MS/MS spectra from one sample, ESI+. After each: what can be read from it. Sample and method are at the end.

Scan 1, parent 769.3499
769.3484	100% <C39H50N6NaO9+ precursor>
672.2941	16%
622.0330	12%
534.2217	10%
261.1256	10%
244.1295	29%
229.1573	47% <C16H21O+>
212.1016	12%
184.1519	13% <C6H19N5Na+>
183.1499	15%
Result: Likely formula C39H50N6O9 ([M+Na]+, ion C39H50N6NaO9+). Another ion of the same compound would help confirm this. Confidence 0.70. It comes off at 362 s.

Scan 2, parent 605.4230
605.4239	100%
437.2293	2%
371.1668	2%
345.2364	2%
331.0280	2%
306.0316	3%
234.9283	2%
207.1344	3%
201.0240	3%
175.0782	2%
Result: Composition C30H62NaO10+; not identified further. Another ion of the same compound would help confirm this. It comes off at 542 s.

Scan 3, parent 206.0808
188.0686	25%
170.0591	64% <C11H8NO+ loss of 2 H2O>
146.0590	30% <C9H8NO+ loss of C2H4O2>
143.0738	21%
142.0648	17% <C10H8N+ loss of CH2O2 + H2O>
132.0804	22% <C9H10N+ loss of C2H2O3>
131.0709	21%
130.0638	100% <C9H8N+ loss of C2H4O3>
118.0643	86% <C8H8N+ loss of C3H4O3>
115.0530	18% <C9H7+ loss of C2H5NO3>
Result: Tentative composition C11H12NO3+. This spectrum alone may not be enough to confirm it. Confidence 0.65. It comes off at 353 s.
Possible structures for C11H11NO3 [M+H]+ (probability): 49% Indolelactic acid, O=C(O)C(O)Cc1c[nH]c2ccccc12 | 51% something else

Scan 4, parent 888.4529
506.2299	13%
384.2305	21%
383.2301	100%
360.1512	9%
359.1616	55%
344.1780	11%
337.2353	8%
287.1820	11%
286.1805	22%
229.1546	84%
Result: No formula scored well. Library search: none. It comes off at 410 s.

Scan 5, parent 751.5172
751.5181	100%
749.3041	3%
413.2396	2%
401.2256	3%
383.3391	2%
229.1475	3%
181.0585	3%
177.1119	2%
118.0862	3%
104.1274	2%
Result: Tentative composition C37H76NaO13+. Another ion of the same compound would help confirm this. It comes off at 561 s.

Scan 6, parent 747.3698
469.2414	11%
376.1843	15%
372.1905	13% <C20H26N3O4+>
279.1306	9%
262.1266	7%
261.1232	44% <C14H17N2O3+>
244.1244	7% <C5H18N5O6+>
234.1304	9%
233.1277	100% <C13H17N2O2+>
213.1211	14% <C8H15N5O2+•>
Result: Tentative composition C39H51N6O9+. Confidence 0.57. It comes off at 357 s.

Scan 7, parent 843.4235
843.4214	100% <C38H60N8NaO12+ precursor>
745.3578	3% <C35H54N4NaO12+ loss of C3H6N4>
744.3541	5%
647.2982	1%
604.3504	2%
603.3480	5%
504.2782	1%
230.1099	1%
229.1534	1% <C11H21N2O3+>
215.1387	1% <C10H19N2O3+>
Result: Likely formula C38H60N8O12 ([M+Na]+, ion C38H60N8NaO12+). Another ion of the same compound would help confirm this. Confidence 0.86. It comes off at 327 s.

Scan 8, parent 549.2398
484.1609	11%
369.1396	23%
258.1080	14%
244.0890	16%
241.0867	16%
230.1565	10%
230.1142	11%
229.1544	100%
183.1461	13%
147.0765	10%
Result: Fragments with one fitting formula: 147.0765 C5H11N2O3+. No formula scored well. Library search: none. It comes off at 320 s.

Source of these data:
Sample origin: Cutibacterium acnes
MS platform: maXis
Material: culture supernatant
Treatment: monoculture
Time: day 11
Strain: KPA171202
Medium: BHI broth, anaerobic
Extract: methanol-water (4:1)
Study: C.acnes and S.aureus BHI coculture
Tags: S. aureus, C. acnes, Coculture, skin microorganism
MassIVE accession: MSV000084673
